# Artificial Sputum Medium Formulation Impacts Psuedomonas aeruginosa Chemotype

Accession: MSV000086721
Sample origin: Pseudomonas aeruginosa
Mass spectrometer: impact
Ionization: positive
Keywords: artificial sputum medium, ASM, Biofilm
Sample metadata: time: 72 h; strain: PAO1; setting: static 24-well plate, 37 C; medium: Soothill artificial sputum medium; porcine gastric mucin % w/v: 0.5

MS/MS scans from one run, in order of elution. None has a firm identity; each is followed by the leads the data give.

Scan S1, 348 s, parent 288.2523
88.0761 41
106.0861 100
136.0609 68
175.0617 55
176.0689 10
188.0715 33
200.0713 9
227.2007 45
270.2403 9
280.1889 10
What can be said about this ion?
Tentatively Lauryl diethanolamide, CCCCCCCCCCCC(=O)N(CCO)CCO or a related isomer (C16H33NO3, [M+H]+). Confidence 0.56.
Annotated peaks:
227.2007 C14H27O2+ loss of C2H7NO
106.0861 C4H12NO2+
88.0761 C4H10NO+
Candidates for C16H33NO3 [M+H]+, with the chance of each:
Lauryl diethanolamide, CCCCCCCCCCCC(=O)N(CCO)CCO 0.56
not listed 0.44

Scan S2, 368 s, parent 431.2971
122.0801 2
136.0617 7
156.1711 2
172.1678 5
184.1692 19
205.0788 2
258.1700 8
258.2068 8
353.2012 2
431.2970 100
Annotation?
Not annotated.

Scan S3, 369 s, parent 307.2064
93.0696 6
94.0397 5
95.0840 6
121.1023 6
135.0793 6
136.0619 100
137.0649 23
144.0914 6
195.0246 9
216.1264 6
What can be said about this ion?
Fragments with one fitting formula: 94.0397 C4H4N3+, 93.0696 C7H9+.

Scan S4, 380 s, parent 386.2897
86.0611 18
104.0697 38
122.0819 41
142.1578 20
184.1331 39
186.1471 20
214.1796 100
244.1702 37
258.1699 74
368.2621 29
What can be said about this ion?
Fragments with one fitting formula: 104.0697 C4H10NO2+.

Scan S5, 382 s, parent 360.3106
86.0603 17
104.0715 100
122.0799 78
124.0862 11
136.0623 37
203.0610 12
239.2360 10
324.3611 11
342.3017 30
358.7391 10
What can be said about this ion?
Best ion formula, uncertain: C20H42NO4+.

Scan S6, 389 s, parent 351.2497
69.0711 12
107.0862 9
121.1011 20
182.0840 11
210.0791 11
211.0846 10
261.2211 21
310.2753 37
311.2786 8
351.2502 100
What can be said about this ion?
Fragments with one fitting formula: 121.1011 C9H13+, 107.0862 C8H11+.

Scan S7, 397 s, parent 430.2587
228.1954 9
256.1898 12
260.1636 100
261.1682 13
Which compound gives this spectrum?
Candidate ion formulas, none certain: C25H36NO5+ 0.34.

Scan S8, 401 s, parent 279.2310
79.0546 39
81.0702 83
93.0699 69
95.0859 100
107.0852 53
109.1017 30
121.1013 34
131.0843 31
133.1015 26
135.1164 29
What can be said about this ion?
Composition C18H31O2+; not identified further. Confidence 1.00.
Annotated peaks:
135.1164 C10H15+
133.1015 C10H13+
121.1013 C9H13+
109.1017 C8H13+
107.0852 C8H11+
95.0859 C7H11+
93.0699 C7H9+
81.0702 C6H9+
79.0546 C6H7+
